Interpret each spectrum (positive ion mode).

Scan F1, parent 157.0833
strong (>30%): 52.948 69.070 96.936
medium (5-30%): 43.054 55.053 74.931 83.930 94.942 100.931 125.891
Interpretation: Likely inorganic or metal-containing ion. (p = 0.80).

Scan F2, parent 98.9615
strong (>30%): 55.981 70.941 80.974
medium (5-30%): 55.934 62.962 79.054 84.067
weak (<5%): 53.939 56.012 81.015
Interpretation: Likely inorganic or metal-containing ion. (p = 0.80).

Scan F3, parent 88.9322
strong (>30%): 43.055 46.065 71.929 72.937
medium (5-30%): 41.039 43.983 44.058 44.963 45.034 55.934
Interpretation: Likely iron adduct ion: FeHO2+. (p = 0.97).

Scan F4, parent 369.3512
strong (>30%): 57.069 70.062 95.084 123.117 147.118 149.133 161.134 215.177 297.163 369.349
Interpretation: The ion is C27H45+.

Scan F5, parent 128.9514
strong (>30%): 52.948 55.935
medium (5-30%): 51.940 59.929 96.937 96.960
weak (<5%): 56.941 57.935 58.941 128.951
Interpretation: Likely inorganic or metal-containing ion. (p = 0.80).

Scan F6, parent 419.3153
strong (>30%): 57.071 71.086 [C5H11+] 85.102 149.023 [C8H5O3+]
medium (5-30%): 43.055 [C3H7+] 137.131 [C10H17+] 312.808 331.218 368.801
weak (<5%): 373.288
Interpretation: Tentative composition C26H43O4+. This spectrum alone may not be enough to confirm it. (p = 0.75).

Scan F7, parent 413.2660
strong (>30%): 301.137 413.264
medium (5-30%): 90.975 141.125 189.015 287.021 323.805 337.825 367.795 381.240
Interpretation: Tentative composition C24H38NaO4+. Much of the strong signal is not assigned to this ion.

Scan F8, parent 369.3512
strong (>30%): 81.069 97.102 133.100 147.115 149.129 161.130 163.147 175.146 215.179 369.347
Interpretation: Formula: undetermined. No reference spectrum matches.

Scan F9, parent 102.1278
strong (>30%): 46.065 [C2H8N+ loss of C4H8] 58.065 [C3H8N+ loss of C3H8] 74.096 [C4H12N+ loss of C2H4] 102.128 [C6H16N+ precursor]
medium (5-30%): 44.050 [C2H6N+ loss of C4H10] 72.081 [C4H10N+ loss of C2H6]
weak (<5%): 41.039 [C3H5+ loss of C3H11N] 42.033 72.936 84.937
Interpretation: Likely Triethylamine, CCN(CC)CC (C6H15N, [M+H]+). Class: Organonitrogen compounds. (p = 0.80).
Possible structures for C6H15N [M+H]+ (probability): Triethylamine, CCN(CC)CC 0.80; other 0.20

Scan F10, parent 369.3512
strong (>30%): 57.070 [C4H9+] 81.070 [C6H9+] 83.083 95.083 109.099 135.117 [C10H15+] 147.117 [C11H15+] 175.148 [C13H19+] 243.211 [C18H27+] 369.349 [C27H45+ precursor]
Interpretation: The ion is C27H45+. Class: Steroids and steroid derivatives. (p = 0.99).
Possible structures (probability): Cholesterol, CC(C)CCCC(C)C1CCC2C3CC=C4CC(O)CCC4(C)C3CCC12C as [M+H-H2O]+ 0.10; CC(C)CCCC(C)C1CCC2C3=C(CCC21C)C1(C)CCCC=C1CC3 as [M+H]+ 0.05; 5alpha-cholest-7-en-3beta-ol, CC(C)CCCC(C)C1CCC2C3=CCC4CC(O)CCC4(C)C3CCC21C as [M+H-H2O]+ 0.04; other 0.81

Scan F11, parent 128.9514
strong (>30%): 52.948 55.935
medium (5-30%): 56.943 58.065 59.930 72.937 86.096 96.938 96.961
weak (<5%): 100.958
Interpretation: Likely inorganic or metal-containing ion. (p = 0.80).

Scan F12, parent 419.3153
strong (>30%): 57.070 [C4H9+] 71.086 [C5H11+] 85.101 [C6H13+] 149.023 [C8H5O3+]
medium (5-30%): 43.055 [C3H7+] 58.074 64.977 101.060 [C5H9O2+] 150.022
weak (<5%): 313.160
Interpretation: Tentative composition C26H43O4+. This spectrum alone may not be enough to confirm it. (p = 0.76).

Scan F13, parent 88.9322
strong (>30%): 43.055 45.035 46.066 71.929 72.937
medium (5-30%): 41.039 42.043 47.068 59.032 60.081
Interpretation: Likely iron adduct ion: FeHO2+. (p = 0.97).

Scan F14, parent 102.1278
strong (>30%): 46.065 [C2H8N+ loss of C4H8] 58.065 [C3H8N+ loss of C3H8] 74.097 [C4H12N+ loss of C2H4] 102.127 [C6H16N+ precursor]
medium (5-30%): 41.038 [C3H5+ loss of C3H11N] 44.050 [C2H6N+ loss of C4H10] 45.034 57.070 [C4H9+ loss of C2H7N]
weak (<5%): 72.080 [C4H10N+ loss of C2H6] 87.069
Interpretation: Likely Triethylamine, CCN(CC)CC (C6H15N, [M+H]+). (p = 0.80).
Possible structures for C6H15N [M+H]+ (probability): Triethylamine, CCN(CC)CC 0.80; other 0.20

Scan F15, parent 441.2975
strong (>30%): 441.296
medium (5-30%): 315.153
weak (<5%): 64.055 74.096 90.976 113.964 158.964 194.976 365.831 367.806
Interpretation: Tentative composition C26H42NaO4+. This spectrum alone may not be enough to confirm it.

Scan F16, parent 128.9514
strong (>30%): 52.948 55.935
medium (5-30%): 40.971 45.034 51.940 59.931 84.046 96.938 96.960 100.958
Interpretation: Likely inorganic or metal-containing ion. (p = 0.80).

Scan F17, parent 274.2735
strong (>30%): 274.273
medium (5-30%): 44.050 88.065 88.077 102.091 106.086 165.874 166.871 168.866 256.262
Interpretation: C16H36NO2+; most likely C16H35NO2 as [M+H]+. No structure assigned.

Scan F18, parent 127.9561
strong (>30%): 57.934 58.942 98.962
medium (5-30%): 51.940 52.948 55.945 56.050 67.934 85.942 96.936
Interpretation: Likely inorganic or metal-containing ion. (p = 0.80).

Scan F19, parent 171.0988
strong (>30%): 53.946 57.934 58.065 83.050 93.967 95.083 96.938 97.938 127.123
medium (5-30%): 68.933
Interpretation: Formula: undetermined. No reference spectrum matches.

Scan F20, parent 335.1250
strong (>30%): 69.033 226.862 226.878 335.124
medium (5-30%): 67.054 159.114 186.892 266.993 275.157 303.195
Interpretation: By mass alone: 69.033 C4H5O+, 67.054 C5H7+. Formula: undetermined. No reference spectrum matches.

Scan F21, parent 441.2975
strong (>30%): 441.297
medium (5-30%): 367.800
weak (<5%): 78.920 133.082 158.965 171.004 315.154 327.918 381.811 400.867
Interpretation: Tentative composition C26H42NaO4+. This spectrum alone may not be enough to confirm it.

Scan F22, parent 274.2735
strong (>30%): 88.075 [C4H10NO+] 274.274 [C16H36NO2+ precursor]
medium (5-30%): 43.053 [C3H7+] 71.085 [C5H11+] 106.087 [C4H12NO2+] 123.893 168.864 182.899 205.121 244.025
Interpretation: The ion is C16H36NO2+. (p = 0.99).
Possible structures (probability): Palmitic acid, CCCCCCCCCCCCCCCC(=O)O as [M+NH4]+ 0.30; Lauryldiethanolamine, CCCCCCCCCCCCN(CCO)CCO as [M+H]+ 0.13; other 0.57

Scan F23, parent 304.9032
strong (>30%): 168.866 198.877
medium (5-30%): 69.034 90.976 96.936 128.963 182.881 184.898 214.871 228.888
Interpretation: Likely inorganic or metal-containing ion. (p = 0.80).

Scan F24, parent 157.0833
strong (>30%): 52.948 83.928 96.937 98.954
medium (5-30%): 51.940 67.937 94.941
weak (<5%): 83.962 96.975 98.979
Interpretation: Likely inorganic or metal-containing ion. (p = 0.80).

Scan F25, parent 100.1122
strong (>30%): 44.050 [C2H6N+ loss of C4H8] 72.082 [C4H10N+ loss of C2H4]
medium (5-30%): 41.039 [C3H5+ loss of C3H9N] 55.054 [C4H7+ loss of C2H7N] 58.029 69.034 71.929 72.937 83.087 100.112 [C6H14N+ precursor]
Interpretation: Tentative composition C6H14N+. This spectrum alone may not be enough to confirm it. (p = 0.84).
Possible structures for C6H13N [M+H]+ (probability): CC1CCCCN1 0.09; Cyclohexylamine, NC1CCCCC1 0.05; other 0.86

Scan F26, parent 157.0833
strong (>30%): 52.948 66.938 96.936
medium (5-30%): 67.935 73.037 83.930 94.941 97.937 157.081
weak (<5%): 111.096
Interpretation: Likely inorganic or metal-containing ion. (p = 0.80).

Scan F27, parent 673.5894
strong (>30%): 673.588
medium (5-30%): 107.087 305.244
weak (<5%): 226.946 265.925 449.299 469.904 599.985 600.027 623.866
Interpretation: A weak lead: CE 18:1, C45H78O2, [M+Na]+.

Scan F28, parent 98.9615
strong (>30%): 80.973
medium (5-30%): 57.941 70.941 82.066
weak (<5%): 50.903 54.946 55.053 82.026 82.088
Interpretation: Likely inorganic or metal-containing ion. (p = 0.80).

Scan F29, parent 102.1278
strong (>30%): 46.065 [C2H8N+ loss of C4H8] 58.065 [C3H8N+ loss of C3H8] 74.096 [C4H12N+ loss of C2H4] 102.127 [C6H16N+ precursor]
medium (5-30%): 44.050 56.049 57.069 [C4H9+ loss of C2H7N] 72.081 [C4H10N+ loss of C2H6]
weak (<5%): 56.943 83.931
Interpretation: Likely Triethylamine, CCN(CC)CC (C6H15N, [M+H]+). Class: Organonitrogen compounds. (p = 0.80).
Possible structures for C6H15N [M+H]+ (probability): Triethylamine, CCN(CC)CC 0.80; other 0.20

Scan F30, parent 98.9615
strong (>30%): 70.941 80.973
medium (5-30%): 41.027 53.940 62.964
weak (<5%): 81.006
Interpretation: Likely inorganic or metal-containing ion. (p = 0.80).

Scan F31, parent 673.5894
strong (>30%): 673.587 [C45H78NaO2+ precursor]
medium (5-30%): 305.246
weak (<5%): 45.033 [C2H5O+] 184.070 216.891 255.188 259.169 [C17H23O2+] 369.347 491.729 652.221
Interpretation: A weak lead: CE 18:1, C45H78O2, [M+Na]+. (p = 0.55).

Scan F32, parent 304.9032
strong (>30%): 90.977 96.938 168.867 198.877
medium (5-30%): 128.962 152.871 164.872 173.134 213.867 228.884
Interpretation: Likely inorganic or metal-containing ion. (p = 0.80).

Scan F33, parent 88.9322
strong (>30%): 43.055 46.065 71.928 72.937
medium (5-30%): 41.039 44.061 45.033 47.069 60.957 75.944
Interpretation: Likely iron adduct ion: FeHO2+. (p = 0.97).

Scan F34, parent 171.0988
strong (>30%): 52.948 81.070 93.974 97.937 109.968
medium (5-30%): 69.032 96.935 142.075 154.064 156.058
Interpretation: Formula: undetermined. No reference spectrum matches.

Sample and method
Species: Homo sapiens
Acquired on: 6545 Q-TOF LC/MS
Study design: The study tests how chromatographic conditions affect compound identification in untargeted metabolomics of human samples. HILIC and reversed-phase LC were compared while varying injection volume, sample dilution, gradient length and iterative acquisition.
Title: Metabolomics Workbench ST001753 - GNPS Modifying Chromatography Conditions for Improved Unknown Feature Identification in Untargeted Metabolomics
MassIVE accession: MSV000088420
